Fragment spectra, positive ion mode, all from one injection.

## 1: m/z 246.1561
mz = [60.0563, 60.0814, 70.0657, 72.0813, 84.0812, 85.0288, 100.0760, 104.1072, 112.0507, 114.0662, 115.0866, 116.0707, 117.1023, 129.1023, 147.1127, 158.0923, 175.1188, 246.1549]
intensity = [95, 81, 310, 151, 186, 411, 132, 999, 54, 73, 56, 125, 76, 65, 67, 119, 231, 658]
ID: Ranked ion formulas (unconfirmed): C9H20N5O3+ 0.88. The first would be C9H19N5O3 as [M+H]+. Under C9H20N5O3+: fragment formulas: 175.1188 C6H15N4O2+, 158.0923 C6H12N3O2+, 147.1127 C6H15N2O2+, 129.1023 C6H13N2O+, 117.1023 C5H13N2O+, 116.0707 C5H10NO2+, 115.0866 C5H11N2O+, 114.0662 C4H8N3O+, 112.0507 C4H6N3O+, 104.1072 C5H14NO+, 100.0760 C5H10NO+, 85.0288 C4H5O2+, 84.0812 C5H10N+, 72.0813 C4H10N+, 70.0657 C4H8N+, 60.0814 C3H10N+. Retention time: 0.3 min.

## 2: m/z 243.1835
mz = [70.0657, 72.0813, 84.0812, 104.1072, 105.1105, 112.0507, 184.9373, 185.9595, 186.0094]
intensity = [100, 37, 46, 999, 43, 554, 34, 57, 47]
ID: Fragments with one fitting formula: 112.0507 C4H6N3O+, 104.1072 C5H14NO+, 70.0657 C4H8N+. Retention time: 0.3 min.

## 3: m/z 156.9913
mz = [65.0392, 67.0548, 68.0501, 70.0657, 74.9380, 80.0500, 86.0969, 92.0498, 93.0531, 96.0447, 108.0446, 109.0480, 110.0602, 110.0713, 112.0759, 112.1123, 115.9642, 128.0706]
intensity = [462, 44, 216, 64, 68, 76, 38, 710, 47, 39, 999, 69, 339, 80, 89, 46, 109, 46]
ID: Unknown. Retention time: 2.4 min.

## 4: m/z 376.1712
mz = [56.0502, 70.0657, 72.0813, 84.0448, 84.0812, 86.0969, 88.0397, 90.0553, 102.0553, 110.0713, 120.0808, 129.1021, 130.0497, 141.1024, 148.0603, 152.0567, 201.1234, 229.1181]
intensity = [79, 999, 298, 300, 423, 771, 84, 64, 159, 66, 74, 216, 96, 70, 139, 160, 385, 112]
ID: Tentatively Leu-Asp-Glu, CC(C)CC(N)C(=O)NC(CC(=O)O)C(=O)NC(CCC(=O)O)C(=O)O or a related isomer (C15H25N3O8, [M+H]+). Likely class: Polypeptides. Retention time: 0.9 min.
Candidates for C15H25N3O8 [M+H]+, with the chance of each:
- Leu-Asp-Glu, CC(C)CC(N)C(=O)NC(CC(=O)O)C(=O)NC(CCC(=O)O)C(=O)O 8%
- Leu-Glu-Asp, CC(C)CC(N)C(=O)NC(CCC(=O)O)C(=O)NC(CC(=O)O)C(=O)O 8%
- something else 84%
Fragment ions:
- m/z 56.0502 C3H6N+
- m/z 70.0657 C4H8N+
- m/z 72.0813 C4H10N+
- m/z 84.0448 C4H6NO+
- m/z 84.0812 C5H10N+
- m/z 86.0969 C5H12N+
- m/z 88.0397 C3H6NO2+
- m/z 90.0553 C3H8NO2+
- m/z 102.0553 C4H8NO2+
- m/z 110.0713 C5H8N3+
- m/z 120.0808 C8H10N+
- m/z 129.1021 C6H13N2O+
- m/z 130.0497 C5H8NO3+
- m/z 141.1024 C7H13N2O+
- m/z 148.0603 C5H10NO4+
- m/z 201.1234 C9H17N2O3+
- m/z 229.1181 C10H17N2O4+

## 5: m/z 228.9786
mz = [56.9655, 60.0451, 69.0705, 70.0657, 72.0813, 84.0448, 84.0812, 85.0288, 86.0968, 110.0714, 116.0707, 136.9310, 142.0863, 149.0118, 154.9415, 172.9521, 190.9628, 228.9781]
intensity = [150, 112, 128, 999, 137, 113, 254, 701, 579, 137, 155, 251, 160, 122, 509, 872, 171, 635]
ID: Neutral losses: HPO3 to 149.0118. Retention time: 0.8 min.

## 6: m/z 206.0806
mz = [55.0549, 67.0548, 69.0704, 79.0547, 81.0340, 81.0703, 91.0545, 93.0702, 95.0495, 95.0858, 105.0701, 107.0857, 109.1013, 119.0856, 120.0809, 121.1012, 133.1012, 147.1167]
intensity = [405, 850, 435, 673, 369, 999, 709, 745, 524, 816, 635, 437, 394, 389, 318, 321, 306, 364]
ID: Tentative composition C11H12NO3+. This spectrum alone may not be enough to confirm it. Retention time: 0.2 min.
Fragment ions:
- m/z 55.0549 C4H7+
- m/z 67.0548 C5H7+
- m/z 69.0704 C5H9+
- m/z 79.0547 C6H7+
- m/z 81.0340 C5H5O+
- m/z 81.0703 C6H9+
- m/z 91.0545 C7H7+
- m/z 93.0702 C7H9+
- m/z 95.0495 C6H7O+
- m/z 105.0701 C8H9+
- m/z 107.0857 C8H11+
- m/z 119.0856 C9H11+
- m/z 120.0809 C8H10N+

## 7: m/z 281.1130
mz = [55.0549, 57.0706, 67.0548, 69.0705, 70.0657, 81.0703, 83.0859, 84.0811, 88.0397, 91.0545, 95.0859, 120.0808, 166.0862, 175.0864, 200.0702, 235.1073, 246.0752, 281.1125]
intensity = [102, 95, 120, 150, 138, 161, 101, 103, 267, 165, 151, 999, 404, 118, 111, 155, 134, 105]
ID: [M+H]+ of C13H16N2O5; probably Asp-Phe, NC(CC(=O)O)C(=O)NC(Cc1ccccc1)C(=O)O or a near isomer. Retention time: 1.4 min.
Candidates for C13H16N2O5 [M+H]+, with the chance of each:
- Asp-Phe, NC(CC(=O)O)C(=O)NC(Cc1ccccc1)C(=O)O 87%
- something else 13%
Fragment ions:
- m/z 55.0549 C4H7+
- m/z 57.0706 C4H9+
- m/z 67.0548 C5H7+
- m/z 69.0705 C5H9+
- m/z 70.0657 C4H8N+
- m/z 81.0703 C6H9+
- m/z 83.0859 C6H11+
- m/z 84.0811 C5H10N+
- m/z 88.0397 C3H6NO2+
- m/z 91.0545 C7H7+
- m/z 95.0859 C7H11+
- m/z 120.0808 C8H10N+
- m/z 166.0862 C9H12NO2+
- m/z 175.0864 C10H11N2O+
- m/z 200.0702 C12H10NO2+
- m/z 235.1073 C12H15N2O3+
- m/z 281.1125 C13H17N2O5+ precursor

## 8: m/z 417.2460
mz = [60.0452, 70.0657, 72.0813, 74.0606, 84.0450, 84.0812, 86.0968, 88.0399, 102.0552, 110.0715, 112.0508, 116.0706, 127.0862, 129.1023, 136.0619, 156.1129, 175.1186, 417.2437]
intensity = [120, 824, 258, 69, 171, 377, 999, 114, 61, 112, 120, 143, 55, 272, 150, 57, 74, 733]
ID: Fragments with one fitting formula: 156.1129 C7H14N3O+, 116.0706 C5H10NO2+, 110.0715 C5H8N3+, 102.0552 C4H8NO2+, 88.0399 C3H6NO2+, 86.0968 C5H12N+, 84.0812 C5H10N+, 84.0450 C4H6NO+, 74.0606 C3H8NO+, 72.0813 C4H10N+, 70.0657 C4H8N+, 60.0452 C2H6NO+. Retention time: 1.5 min.

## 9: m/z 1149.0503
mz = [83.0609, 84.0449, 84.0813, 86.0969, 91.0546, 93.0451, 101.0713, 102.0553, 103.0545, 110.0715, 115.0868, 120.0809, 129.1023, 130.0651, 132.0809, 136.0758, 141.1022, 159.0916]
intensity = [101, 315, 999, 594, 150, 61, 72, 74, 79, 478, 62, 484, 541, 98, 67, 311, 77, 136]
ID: Fragments with one fitting formula: 159.0916 C10H11N2+, 132.0809 C9H10N+, 130.0651 C9H8N+, 120.0809 C8H10N+, 115.0868 C5H11N2O+, 110.0715 C5H8N3+, 103.0545 C8H7+, 102.0553 C4H8NO2+, 101.0713 C4H9N2O+, 93.0451 C5H5N2+, 91.0546 C7H7+, 86.0969 C5H12N+, 84.0813 C5H10N+, 84.0449 C4H6NO+, 83.0609 C4H7N2+. Retention time: 2.5 min.

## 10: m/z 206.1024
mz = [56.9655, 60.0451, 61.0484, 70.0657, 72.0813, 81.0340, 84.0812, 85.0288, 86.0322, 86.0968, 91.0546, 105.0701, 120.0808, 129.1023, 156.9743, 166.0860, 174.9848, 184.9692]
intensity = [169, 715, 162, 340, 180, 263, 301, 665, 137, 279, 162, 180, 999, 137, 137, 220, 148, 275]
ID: The ion is C8H16NO5+. This ion alone may not settle the call. Retention time: 0.7 min.
Fragment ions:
- m/z 60.0451 C2H6NO+
- m/z 70.0657 C4H8N+
- m/z 72.0813 C4H10N+
- m/z 81.0340 C5H5O+
- m/z 84.0812 C5H10N+
- m/z 85.0288 C4H5O2+
- m/z 86.0968 C5H12N+
- m/z 91.0546 C7H7+

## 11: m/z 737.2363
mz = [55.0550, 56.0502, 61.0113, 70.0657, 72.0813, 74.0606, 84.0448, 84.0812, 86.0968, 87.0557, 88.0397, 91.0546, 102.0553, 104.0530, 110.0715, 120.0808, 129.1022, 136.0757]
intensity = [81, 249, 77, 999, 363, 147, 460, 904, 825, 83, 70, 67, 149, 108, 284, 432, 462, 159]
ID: Fragments with one fitting formula: 120.0808 C8H10N+, 110.0715 C5H8N3+, 102.0553 C4H8NO2+, 91.0546 C7H7+, 88.0397 C3H6NO2+, 87.0557 C3H7N2O+, 86.0968 C5H12N+, 84.0812 C5H10N+, 84.0448 C4H6NO+, 74.0606 C3H8NO+, 72.0813 C4H10N+, 70.0657 C4H8N+, 56.0502 C3H6N+, 55.0550 C4H7+. Ranked ion formulas (unconfirmed): C37H41N2O12S+ 0.10. Retention time: 2.4 min.

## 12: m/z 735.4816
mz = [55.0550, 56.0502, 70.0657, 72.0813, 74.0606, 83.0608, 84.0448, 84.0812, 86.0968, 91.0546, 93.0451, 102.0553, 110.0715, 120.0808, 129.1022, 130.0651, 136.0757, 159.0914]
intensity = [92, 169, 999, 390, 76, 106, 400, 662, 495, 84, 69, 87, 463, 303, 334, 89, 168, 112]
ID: Fragments with one fitting formula: 159.0914 C10H11N2+, 130.0651 C9H8N+, 120.0808 C8H10N+, 110.0715 C5H8N3+, 102.0553 C4H8NO2+, 93.0451 C5H5N2+, 91.0546 C7H7+, 86.0968 C5H12N+, 84.0812 C5H10N+, 84.0448 C4H6NO+, 83.0608 C4H7N2+, 74.0606 C3H8NO+, 72.0813 C4H10N+, 70.0657 C4H8N+, 56.0502 C3H6N+, 55.0550 C4H7+. Retention time: 2.4 min.

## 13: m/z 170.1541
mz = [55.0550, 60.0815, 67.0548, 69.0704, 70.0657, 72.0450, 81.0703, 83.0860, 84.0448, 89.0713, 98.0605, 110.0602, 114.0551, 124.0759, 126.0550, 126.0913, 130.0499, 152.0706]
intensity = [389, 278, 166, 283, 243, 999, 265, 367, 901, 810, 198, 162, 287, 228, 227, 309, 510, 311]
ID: C10H20NO+; most likely C10H19NO as [M+H]+. No structure assigned. Retention time: 2.5 min.
Fragment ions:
- m/z 55.0550 C4H7+
- m/z 60.0815 C3H10N+
- m/z 67.0548 C5H7+
- m/z 69.0704 C5H9+
- m/z 70.0657 C4H8N+
- m/z 72.0450 C3H6NO+
- m/z 81.0703 C6H9+
- m/z 83.0860 C6H11+
- m/z 84.0448 C4H6NO+
- m/z 98.0605 C5H8NO+
- m/z 126.0913 C7H12NO+

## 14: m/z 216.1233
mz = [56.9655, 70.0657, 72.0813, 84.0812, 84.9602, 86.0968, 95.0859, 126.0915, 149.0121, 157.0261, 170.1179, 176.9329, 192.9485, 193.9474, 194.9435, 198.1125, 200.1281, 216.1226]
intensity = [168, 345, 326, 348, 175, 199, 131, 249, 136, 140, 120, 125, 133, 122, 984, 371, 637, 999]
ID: Tentative composition C10H18NO4+. Retention time: 1.9 min.
Fragment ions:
- m/z 70.0657 C4H8N+
- m/z 72.0813 C4H10N+
- m/z 84.0812 C5H10N+
- m/z 86.0968 C5H12N+
- m/z 95.0859 C7H11+
- m/z 126.0915 C7H12NO+
- m/z 170.1179 C9H16NO2+
- m/z 198.1125 C10H16NO3+
- m/z 216.1226 C10H18NO4+ precursor

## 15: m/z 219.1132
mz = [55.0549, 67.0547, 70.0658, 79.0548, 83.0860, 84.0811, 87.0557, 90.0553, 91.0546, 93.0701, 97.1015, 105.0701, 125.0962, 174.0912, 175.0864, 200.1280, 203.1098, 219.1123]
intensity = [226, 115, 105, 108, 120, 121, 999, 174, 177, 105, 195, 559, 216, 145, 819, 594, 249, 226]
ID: C12H15N2O2+; most likely C12H14N2O2 as [M+H]+. No structure assigned. Retention time: 2.4 min.
Fragment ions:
- m/z 55.0549 C4H7+
- m/z 67.0547 C5H7+
- m/z 70.0658 C4H8N+
- m/z 79.0548 C6H7+
- m/z 83.0860 C6H11+
- m/z 84.0811 C5H10N+
- m/z 87.0557 C3H7N2O+
- m/z 90.0553 C3H8NO2+
- m/z 91.0546 C7H7+
- m/z 93.0701 C7H9+
- m/z 105.0701 C8H9+
- m/z 125.0962 C8H13O+
- m/z 174.0912 C11H12NO+
- m/z 175.0864 C10H11N2O+
- m/z 219.1123 C12H15N2O2+ precursor

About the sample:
Organism or sample type: Mus musculus
Acquired on: Q Exactive Plus
Preparation in this study: Tissue homogenised in water, extracted with 50% methanol then 3:1 dichloromethane:methanol, pooled; Kinetex C8 UHPLC, Q Exactive Plus, positive mode data-dependent MS/MS.
Health: acute Chagas disease
Material: oesophagus
Treatment: infected, vehicle (water)
Time: 17 days after infection
Strain: C3H/HeJ
Method: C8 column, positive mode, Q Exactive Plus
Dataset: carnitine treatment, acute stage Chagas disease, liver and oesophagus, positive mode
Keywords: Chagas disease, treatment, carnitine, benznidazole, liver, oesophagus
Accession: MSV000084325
